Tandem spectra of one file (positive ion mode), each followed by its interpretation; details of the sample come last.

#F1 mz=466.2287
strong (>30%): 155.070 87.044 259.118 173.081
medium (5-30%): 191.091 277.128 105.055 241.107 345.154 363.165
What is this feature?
[M+NH4]+ of C20H32O11, probably CC(O)CC(=O)OC(C)CC(=O)OC(C)CC(=O)OC(C)CC(=O)OC(C)CC(=O)O. Class: Carboxylic acids and derivatives. Confidence 0.74. Retention time: 441 s.
Peak formulas, by exact mass: 87.044 = C4H7O2+; 105.055 = C4H9O3+; 155.070 = C8H11O3+; 173.081 = C8H13O4+; 191.091 = C8H15O5+; 241.107 = C12H17O5+; 259.118 = C12H19O6+; 277.128 = C12H21O7+ (loss of C8H15NO4); 345.154 = C16H25O8+ (loss of C4H11NO3); 363.165 = C16H27O9+ (loss of C4H9NO2)
Candidates for C20H32O11 [M+NH4]+, with the chance of each: CC(O)CC(=O)OC(C)CC(=O)OC(C)CC(=O)OC(C)CC(=O)OC(C)CC(=O)O (0.74); not listed (0.26)

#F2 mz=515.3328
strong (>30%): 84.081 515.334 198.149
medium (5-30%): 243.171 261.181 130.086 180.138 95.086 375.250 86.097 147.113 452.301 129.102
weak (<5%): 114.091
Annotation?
C26H47N2O8+; most likely C26H46N2O8 as [M+H]+. No structure assigned. Class: Carboxylic acids and derivatives. Confidence 0.86. Retention time: 442 s.
Peak formulas, by exact mass: 84.081 = C5H10N+; 86.097 = C5H12N+; 95.086 = C7H11+; 129.102 = C6H13N2O+; 130.086 = C6H12NO2+; 147.113 = C6H15N2O2+; 180.138 = C11H18NO+; 198.149 = C11H20NO2+; 243.171 = C12H23N2O3+; 261.181 = C12H25N2O4+; 375.250 = C18H35N2O6+ (loss of C8H12O2); 452.301 = C25H42NO6+ (loss of CH5NO2); 515.334 = C26H47N2O8+ (precursor)

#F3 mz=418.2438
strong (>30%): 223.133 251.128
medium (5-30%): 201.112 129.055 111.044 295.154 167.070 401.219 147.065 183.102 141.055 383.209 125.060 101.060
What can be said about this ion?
Tentatively (AA-BD)2 cylic, O=C1CCCCC(=O)OCCCCOC(=O)CCCCC(=O)OCCCCO1 or a related isomer (C20H32O8, [M+NH4]+). Confidence 0.54. Retention time: 449 s.
Peak formulas, by exact mass: 101.060 = C5H9O2+; 111.044 = C6H7O2+; 125.060 = C7H9O2+; 129.055 = C6H9O3+; 141.055 = C7H9O3+; 147.065 = C6H11O4+; 167.070 = C9H11O3+; 183.102 = C10H15O3+; 201.112 = C10H17O4+; 223.133 = C13H19O3+ (loss of C7H17NO5)

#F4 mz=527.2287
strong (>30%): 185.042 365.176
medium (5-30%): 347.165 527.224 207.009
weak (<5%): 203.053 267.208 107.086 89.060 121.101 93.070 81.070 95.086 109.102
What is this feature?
C24H40NaO9S+; most likely C24H40O9S as [M+Na]+. No structure assigned. This ion alone may not settle the call. Confidence 0.81. Retention time: 453 s.
Peak formulas, by exact mass: 207.009 = C8H8NaO3S+; 347.165 = C18H28NaO3S+ (loss of C6H12O6); 365.176 = C18H30NaO4S+ (loss of C6H10O5); 527.224 = C24H40NaO9S+ (precursor)

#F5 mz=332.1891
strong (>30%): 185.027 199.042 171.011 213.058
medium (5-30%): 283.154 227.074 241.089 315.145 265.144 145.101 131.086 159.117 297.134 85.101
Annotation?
Best ion formula, uncertain: C16H30NO4S+. This ion alone may not settle the call. Much of the strong signal is not assigned to this ion. Retention time: 454 s.

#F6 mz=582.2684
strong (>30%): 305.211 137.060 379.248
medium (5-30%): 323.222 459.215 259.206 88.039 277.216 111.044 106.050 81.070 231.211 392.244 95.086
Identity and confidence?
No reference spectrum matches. Tentative formulas, best first: C25H45NO12P+ 0.68. Top candidate: [M+H]+ of C25H44NO12P. Assuming C25H45NO12P+: peaks explained: 459.215 C22H36O8P+, 392.244 C22H34NO5+, 379.248 C22H35O5+, 323.222 C19H31O4+, 305.211 C19H29O3+, 277.216 C18H29O2+, 259.206 C18H27O+, 231.211 C17H27+, 137.060 C8H9O2+, 111.044 C6H7O2+, 106.050 C3H8NO3+, 95.086 C7H11+, 88.039 C3H6NO2+, 81.070 C6H9+. Retention time: 462 s.

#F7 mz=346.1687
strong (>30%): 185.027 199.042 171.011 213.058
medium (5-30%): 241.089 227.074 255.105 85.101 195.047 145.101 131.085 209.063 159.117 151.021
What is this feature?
C16H28NO5S+; most likely C16H24O5S as [M+NH4]+. No structure assigned. Confidence 0.72. Retention time: 464 s.
Peak formulas, by exact mass: 85.101 = C6H13+; 131.085 = C10H11+; 145.101 = C11H13+; 151.021 = C8H7OS+ (loss of C8H21NO4); 159.117 = C12H15+ (loss of C4H13NO5S); 171.011 = C7H7O3S+ (loss of C9H21NO2); 185.027 = C8H9O3S+ (loss of C8H19NO2); 199.042 = C9H11O3S+ (loss of C7H17NO2); 213.058 = C10H13O3S+ (loss of C6H15NO2); 227.074 = C11H15O3S+ (loss of C5H13NO2); 241.089 = C12H17O3S+ (loss of C4H11NO2); 255.105 = C13H19O3S+ (loss of C3H9NO2)

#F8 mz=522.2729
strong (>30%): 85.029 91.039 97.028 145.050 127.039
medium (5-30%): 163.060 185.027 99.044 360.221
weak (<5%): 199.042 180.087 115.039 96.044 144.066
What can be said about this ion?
C24H44NO9S+; most likely C24H40O9S as [M+NH4]+. No structure assigned. Confidence 0.87. Retention time: 468 s.
Peak formulas, by exact mass: 85.029 = C4H5O2+; 91.039 = C3H7O3+; 97.028 = C5H5O2+; 99.044 = C5H7O2+; 127.039 = C6H7O3+; 145.050 = C6H9O4+; 163.060 = C6H11O5+; 180.087 = C6H14NO5+; 185.027 = C8H9O3S+; 199.042 = C9H11O3S+; 360.221 = C18H34NO4S+ (loss of C6H10O5)

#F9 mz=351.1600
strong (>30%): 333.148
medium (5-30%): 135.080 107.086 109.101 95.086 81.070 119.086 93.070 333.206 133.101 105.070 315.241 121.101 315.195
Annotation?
Best ion formula, uncertain: C17H28NaO4S+. This ion alone may not settle the call. Confidence 0.72. Retention time: 469 s.
Peak formulas, by exact mass: 81.070 = C6H9+; 93.070 = C7H9+; 95.086 = C7H11+; 105.070 = C8H9+; 107.086 = C8H11+; 109.101 = C8H13+; 119.086 = C9H11+; 121.101 = C9H13+; 133.101 = C10H13+; 135.080 = C9H11O+

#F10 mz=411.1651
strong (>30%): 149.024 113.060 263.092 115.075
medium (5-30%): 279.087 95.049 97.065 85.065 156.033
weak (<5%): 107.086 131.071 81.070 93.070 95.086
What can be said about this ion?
C20H27O9+; most likely C20H26O9 as [M+H]+. No structure assigned. Confidence 0.85. Retention time: 473 s.
Peak formulas, by exact mass: 85.065 = C5H9O+; 95.049 = C6H7O+; 97.065 = C6H9O+; 107.086 = C8H11+; 113.060 = C6H9O2+; 115.075 = C6H11O2+; 149.024 = C8H5O3+; 263.092 = C14H15O5+ (loss of C6H12O4); 279.087 = C14H15O6+ (loss of C6H12O3)

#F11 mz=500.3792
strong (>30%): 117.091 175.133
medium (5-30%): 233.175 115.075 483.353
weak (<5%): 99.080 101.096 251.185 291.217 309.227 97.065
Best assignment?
[M+NH4]+ of C24H50O9, probably PPG (8), CC(O)COC(C)COC(C)COC(C)COC(C)COC(C)COC(C)COC(C)CO. Class: Organooxygen compounds. Confidence 0.77. Retention time: 475 s.
Peak formulas, by exact mass: 99.080 = C6H11O+; 101.096 = C6H13O+; 115.075 = C6H11O2+; 117.091 = C6H13O2+; 175.133 = C9H19O3+; 233.175 = C12H25O4+; 483.353 = C24H51O9+ (loss of NH3)
Candidates for C24H50O9 [M+NH4]+, with the chance of each: PPG (8), CC(O)COC(C)COC(C)COC(C)COC(C)COC(C)COC(C)COC(C)CO (0.77); OCCCOCCCOCCCOCCCOCCCOCCCOCCCOCCCO (0.05); CC(O)COC(C)COC(C)COC(C)COCC(C)OCC(C)OCC(C)OCC(C)O (0.04); not listed (0.14)

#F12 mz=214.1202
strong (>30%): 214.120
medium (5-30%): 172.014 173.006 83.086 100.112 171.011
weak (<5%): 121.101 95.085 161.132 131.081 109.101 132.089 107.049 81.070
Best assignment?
Best ion formula, uncertain: C12H17NNaO+. A better scan would help confirm this. Retention time: 476 s.

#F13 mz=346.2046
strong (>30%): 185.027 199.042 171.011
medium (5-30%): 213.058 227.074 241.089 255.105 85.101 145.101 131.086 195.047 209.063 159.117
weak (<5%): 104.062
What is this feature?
Best ion formula, uncertain: C17H32NO4S+. Confidence 0.75. Retention time: 476 s.
Peak formulas, by exact mass: 85.101 = C6H13+; 131.086 = C10H11+; 145.101 = C11H13+; 159.117 = C12H15+ (loss of C5H17NO4S); 171.011 = C7H7O3S+ (loss of C10H25NO); 185.027 = C8H9O3S+ (loss of C9H23NO)

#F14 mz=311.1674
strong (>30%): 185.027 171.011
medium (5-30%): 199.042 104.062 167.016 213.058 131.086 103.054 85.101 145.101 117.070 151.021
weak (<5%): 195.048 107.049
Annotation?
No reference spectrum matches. Tentative formulas, best first: C17H27O3S+ 0.84. Assuming C17H27O3S+: assigned ions: 213.058 C10H13O3S+, 199.042 C9H11O3S+, 195.048 C10H11O2S+, 185.027 C8H9O3S+, 171.011 C7H7O3S+, 167.016 C8H7O2S+, 151.021 C8H7OS+, 145.101 C11H13+, 131.086 C10H11+, 117.070 C9H9+, 107.049 C7H7O+, 103.054 C8H7+, 85.101 C6H13+. Retention time: 479 s.

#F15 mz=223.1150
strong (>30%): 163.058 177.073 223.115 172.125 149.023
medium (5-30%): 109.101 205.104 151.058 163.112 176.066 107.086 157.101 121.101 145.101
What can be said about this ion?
C13H19OS+; most likely C13H18OS as [M+H]+. No structure assigned. Class: Thiophenols. Confidence 0.87. Retention time: 481 s.
Peak formulas, by exact mass: 107.086 = C8H11+ (loss of C5H8OS); 109.101 = C8H13+ (loss of C5H6OS); 121.101 = C9H13+ (loss of C4H6OS); 145.101 = C11H13+ (loss of C2H6OS); 151.058 = C9H11S+ (loss of C4H8O); 157.101 = C12H13+ (loss of CH6OS); 163.058 = C10H11S+ (loss of C3H8O); 163.112 = C11H15O+ (loss of C2H4S); 172.125 = C13H16+•; 176.066 = C11H12S+•; 177.073 = C11H13S+ (loss of C2H6O); 205.104 = C13H17S+ (loss of H2O); 223.115 = C13H19OS+ (precursor)

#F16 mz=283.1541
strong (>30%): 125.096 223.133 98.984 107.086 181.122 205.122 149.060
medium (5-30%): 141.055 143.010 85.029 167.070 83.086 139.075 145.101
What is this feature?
C15H23O5+; most likely C15H22O5 as [M+H]+. No structure assigned. Confidence 0.87. Retention time: 485 s.
Peak formulas, by exact mass: 83.086 = C6H11+; 85.029 = C4H5O2+ (loss of C11H18O3); 107.086 = C8H11+ (loss of C7H12O5); 125.096 = C8H13O+ (loss of C7H10O4); 139.075 = C8H11O2+ (loss of C7H12O3); 141.055 = C7H9O3+ (loss of C8H14O2); 145.101 = C11H13+ (loss of C4H10O5); 149.060 = C9H9O2+ (loss of C6H14O3); 167.070 = C9H11O3+ (loss of C6H12O2); 181.122 = C11H17O2+ (loss of C4H6O3); 205.122 = C13H17O2+ (loss of C2H6O3); 223.133 = C13H19O3+ (loss of C2H4O2)

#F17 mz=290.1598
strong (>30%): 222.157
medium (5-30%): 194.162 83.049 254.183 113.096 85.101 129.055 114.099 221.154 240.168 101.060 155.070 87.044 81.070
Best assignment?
Ion formula C13H24NO6+; adduct and structure open. A better scan would help confirm this. Much of the strong signal is not assigned to this ion. Retention time: 488 s.

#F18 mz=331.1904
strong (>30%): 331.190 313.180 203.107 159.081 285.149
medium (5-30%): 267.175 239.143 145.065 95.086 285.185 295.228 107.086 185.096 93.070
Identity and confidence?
Likely 15-Hydroxy-7-oxodehydroabietic acid, CC(C)(O)c1ccc2c(c1)C(=O)CC1C(C)(C(=O)O)CCCC21C or a close isomer (C20H26O4, [M+H]+). Class: Prenol lipids. Confidence 0.73. Retention time: 490 s.
Peak formulas, by exact mass: 93.070 = C7H9+; 95.086 = C7H11+; 107.086 = C8H11+; 145.065 = C10H9O+ (loss of C10H18O3); 159.081 = C11H11O+ (loss of C9H16O3); 185.096 = C13H13O+ (loss of C7H14O3); 203.107 = C13H15O2+ (loss of C7H12O2); 239.143 = C17H19O+ (loss of C3H8O3); 267.175 = C19H23O+ (loss of CH2O2 + H2O); 285.149 = C18H21O3+ (loss of C2H6O); 285.185 = C19H25O2+ (loss of CH2O2); 313.180 = C20H25O3+ (loss of H2O); 331.190 = C20H27O4+ (precursor)
Candidates for C20H26O4 [M+H]+, with the chance of each: 15-Hydroxy-7-oxodehydroabietic acid, CC(C)(O)c1ccc2c(c1)C(=O)CC1C(C)(C(=O)O)CCCC21C (0.46); CC(CO)c1ccc2c(c1)C(=O)CC1C(C)(C(=O)O)CCCC21C (in silico) (0.03); not listed (0.51)

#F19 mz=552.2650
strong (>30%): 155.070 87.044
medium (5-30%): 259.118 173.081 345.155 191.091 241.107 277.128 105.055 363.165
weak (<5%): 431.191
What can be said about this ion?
[M+NH4]+ of C24H38O13, probably CC(O)CC(=O)OC(C)CC(=O)OC(C)CC(=O)OC(C)CC(=O)OC(C)CC(=O)OC(C)CC(=O)O. Class: Carboxylic acids and derivatives. Confidence 0.76. Retention time: 492 s.
Peak formulas, by exact mass: 87.044 = C4H7O2+; 105.055 = C4H9O3+; 155.070 = C8H11O3+; 173.081 = C8H13O4+; 191.091 = C8H15O5+; 241.107 = C12H17O5+; 259.118 = C12H19O6+; 277.128 = C12H21O7+; 345.155 = C16H25O8+; 363.165 = C16H27O9+ (loss of C8H15NO4)
Candidates for C24H38O13 [M+NH4]+, with the chance of each: CC(O)CC(=O)OC(C)CC(=O)OC(C)CC(=O)OC(C)CC(=O)OC(C)CC(=O)OC(C)CC(=O)O (0.76); not listed (0.24)

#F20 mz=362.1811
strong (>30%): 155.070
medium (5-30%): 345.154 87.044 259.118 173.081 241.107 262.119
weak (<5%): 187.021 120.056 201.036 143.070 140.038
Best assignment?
[M+NH4]+ of C16H24O8; best candidate, uncertain: CC1CC(=O)OC(C)CC(=O)OC(C)CC(=O)OC(C)CC(=O)O1. Confidence 0.52. Retention time: 496 s.
Peak formulas, by exact mass: 87.044 = C4H7O2+; 155.070 = C8H11O3+; 173.081 = C8H13O4+ (loss of C8H15NO4); 241.107 = C12H17O5+ (loss of C4H11NO3); 259.118 = C12H19O6+ (loss of C4H9NO2); 345.154 = C16H25O8+ (loss of NH3)
Candidates for C16H24O8 [M+NH4]+, with the chance of each: CC1CC(=O)OC(C)CC(=O)OC(C)CC(=O)OC(C)CC(=O)O1 (0.52); not listed (0.48)

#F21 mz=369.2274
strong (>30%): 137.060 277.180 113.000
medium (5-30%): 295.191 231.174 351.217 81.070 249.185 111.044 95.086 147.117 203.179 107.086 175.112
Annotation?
C20H33O6+; most likely C20H32O6 as [M+H]+. No structure assigned. Confidence 0.80. Retention time: 497 s.
Peak formulas, by exact mass: 81.070 = C6H9+; 95.086 = C7H11+; 107.086 = C8H11+; 111.044 = C6H7O2+; 137.060 = C8H9O2+; 147.117 = C11H15+; 175.112 = C12H15O+ (loss of C8H18O5); 203.179 = C15H23+ (loss of C5H10O6); 231.174 = C16H23O+ (loss of C4H10O5); 249.185 = C16H25O2+ (loss of C4H8O4); 277.180 = C17H25O3+ (loss of C3H8O3); 295.191 = C17H27O4+ (loss of C3H6O2); 351.217 = C20H31O5+ (loss of H2O)

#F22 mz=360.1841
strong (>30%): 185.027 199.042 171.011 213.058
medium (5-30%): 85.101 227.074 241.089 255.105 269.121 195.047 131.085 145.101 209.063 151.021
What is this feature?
Best ion formula, uncertain: C17H30NO5S+. Confidence 0.77. Retention time: 502 s.
Peak formulas, by exact mass: 85.101 = C6H13+; 131.085 = C10H11+; 145.101 = C11H13+; 151.021 = C8H7OS+; 171.011 = C7H7O3S+ (loss of C10H23NO2); 185.027 = C8H9O3S+ (loss of C9H21NO2); 195.047 = C10H11O2S+ (loss of C7H19NO3); 199.042 = C9H11O3S+ (loss of C8H19NO2); 213.058 = C10H13O3S+ (loss of C7H17NO2); 227.074 = C11H15O3S+ (loss of C6H15NO2); 241.089 = C12H17O3S+ (loss of C5H13NO2); 255.105 = C13H19O3S+ (loss of C4H11NO2); 269.121 = C14H21O3S+ (loss of C3H9NO2)

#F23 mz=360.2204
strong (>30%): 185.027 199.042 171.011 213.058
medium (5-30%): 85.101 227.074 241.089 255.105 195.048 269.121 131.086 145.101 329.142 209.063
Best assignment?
C18H34NO4S+; most likely C18H30O4S as [M+NH4]+. No structure assigned. Confidence 0.79. Retention time: 508 s.
Peak formulas, by exact mass: 85.101 = C6H13+; 131.086 = C10H11+; 145.101 = C11H13+; 171.011 = C7H7O3S+ (loss of C11H27NO); 185.027 = C8H9O3S+ (loss of C10H25NO); 195.048 = C10H11O2S+ (loss of C8H23NO2)

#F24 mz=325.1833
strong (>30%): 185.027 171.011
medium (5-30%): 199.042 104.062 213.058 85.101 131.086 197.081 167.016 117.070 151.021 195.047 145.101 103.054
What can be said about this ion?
Best ion formula, uncertain: C18H29O3S+. Confidence 0.65. Retention time: 512 s.
Peak formulas, by exact mass: 85.101 = C6H13+; 103.054 = C8H7+; 104.062 = C8H8+•; 117.070 = C9H9+; 131.086 = C10H11+ (loss of C8H18O3S); 145.101 = C11H13+ (loss of C7H16O3S); 151.021 = C8H7OS+ (loss of C10H22O2); 167.016 = C8H7O2S+ (loss of C10H22O); 171.011 = C7H7O3S+ (loss of C11H22); 185.027 = C8H9O3S+ (loss of C10H20); 195.047 = C10H11O2S+ (loss of C8H18O); 199.042 = C9H11O3S+ (loss of C9H18); 213.058 = C10H13O3S+ (loss of C8H16)

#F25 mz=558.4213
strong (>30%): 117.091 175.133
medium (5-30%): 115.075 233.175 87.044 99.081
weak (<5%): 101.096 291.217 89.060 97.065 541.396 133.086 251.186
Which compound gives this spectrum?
[M+NH4]+ of C27H56O10; best candidate, uncertain: PPG (9), CC(O)COC(C)COC(C)COC(C)COC(C)COC(C)COC(C)COC(C)COC(C)CO. Class: Organooxygen compounds. Confidence 0.67. Retention time: 518 s.
Peak formulas, by exact mass: 87.044 = C4H7O2+; 99.081 = C6H11O+; 115.075 = C6H11O2+; 117.091 = C6H13O2+; 175.133 = C9H19O3+; 233.175 = C12H25O4+
Candidates for C27H56O10 [M+NH4]+, with the chance of each: PPG (9), CC(O)COC(C)COC(C)COC(C)COC(C)COC(C)COC(C)COC(C)COC(C)CO (0.67); not listed (0.33)

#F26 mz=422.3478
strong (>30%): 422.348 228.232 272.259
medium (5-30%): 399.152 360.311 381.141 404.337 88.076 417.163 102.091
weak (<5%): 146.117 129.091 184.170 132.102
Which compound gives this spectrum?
C22H48NO6+; most likely C22H47NO6 as [M+H]+. No structure assigned. Confidence 0.72. Retention time: 519 s.
Peak formulas, by exact mass: 88.076 = C4H10NO+; 102.091 = C5H12NO+; 129.091 = C7H13O2+; 132.102 = C6H14NO2+; 146.117 = C7H16NO2+; 184.170 = C11H22NO+; 228.232 = C14H30NO+ (loss of C8H18O5); 272.259 = C16H34NO2+ (loss of C6H14O4); 360.311 = C20H42NO4+ (loss of C2H6O2); 404.337 = C22H46NO5+ (loss of H2O); 422.348 = C22H48NO6+ (precursor)

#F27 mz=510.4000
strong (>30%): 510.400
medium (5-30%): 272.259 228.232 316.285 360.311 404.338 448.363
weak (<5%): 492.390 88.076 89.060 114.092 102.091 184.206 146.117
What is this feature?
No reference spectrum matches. Tentative formulas, best first: C26H56NO8+ 0.86. Top candidate: [M+H]+ of C26H55NO8. Assuming C26H56NO8+: peaks explained: 492.390 C26H54NO7+, 448.363 C24H50NO6+, 404.338 C22H46NO5+, 360.311 C20H42NO4+, 316.285 C18H38NO3+, 272.259 C16H34NO2+, 228.232 C14H30NO+, 184.206 C12H26N+, 146.117 C7H16NO2+, 114.092 C6H12NO+, 102.091 C5H12NO+, 89.060 C4H9O2+, 88.076 C4H10NO+. Precursor loses H2O to 492.390. Retention time: 521 s.

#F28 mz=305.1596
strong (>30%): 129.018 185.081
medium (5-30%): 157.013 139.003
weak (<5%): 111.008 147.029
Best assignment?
Tentatively 5-butoxy-3-butoxycarbonyl-3-hydroxy-5-oxopentanoic acid, CCCCOC(=O)CC(O)(CC(=O)O)C(=O)OCCCC or a related isomer (C14H24O7, [M+H]+). Confidence 0.52. Retention time: 524 s.
Peak formulas, by exact mass: 111.008 = C5H3O3+ (loss of C9H22O4); 129.018 = C5H5O4+ (loss of C9H20O3); 157.013 = C6H5O5+ (loss of C8H20O2); 185.081 = C9H13O4+ (loss of C5H12O3)
Candidates for C14H24O7 [M+H]+, with the chance of each: 5-butoxy-3-butoxycarbonyl-3-hydroxy-5-oxopentanoic acid, CCCCOC(=O)CC(O)(CC(=O)O)C(=O)OCCCC (0.31); 1,3-Dibutyl citrate, CCCCOC(=O)CC(O)(CC(=O)OCCCC)C(=O)O (0.22); CCCCOC(=O)CC(O)(CC(=O)OCC)C(=O)OCC (0.03); not listed (0.44)

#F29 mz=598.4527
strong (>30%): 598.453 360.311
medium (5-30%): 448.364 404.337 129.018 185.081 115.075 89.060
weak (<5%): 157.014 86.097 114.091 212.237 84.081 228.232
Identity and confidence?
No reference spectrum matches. Tentative formulas, best first: C30H64NO10+ 0.60. Assuming C30H64NO10+: peaks explained: 448.364 C24H50NO6+, 404.337 C22H46NO5+, 360.311 C20H42NO4+, 228.232 C14H30NO+, 212.237 C14H30N+, 185.081 C9H13O4+, 157.014 C6H5O5+, 129.018 C5H5O4+, 115.075 C6H11O2+, 89.060 C4H9O2+. Retention time: 527 s.

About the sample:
Source given for the study: environmental samples
Instrument: Q Exactive
Study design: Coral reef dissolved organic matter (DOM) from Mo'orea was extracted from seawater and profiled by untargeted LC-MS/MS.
Method: Q Exactive LC-MS/MS, PPL extract
Material: seawater DOM (PPL extract)
Setting: coral reef, Mo'orea
Data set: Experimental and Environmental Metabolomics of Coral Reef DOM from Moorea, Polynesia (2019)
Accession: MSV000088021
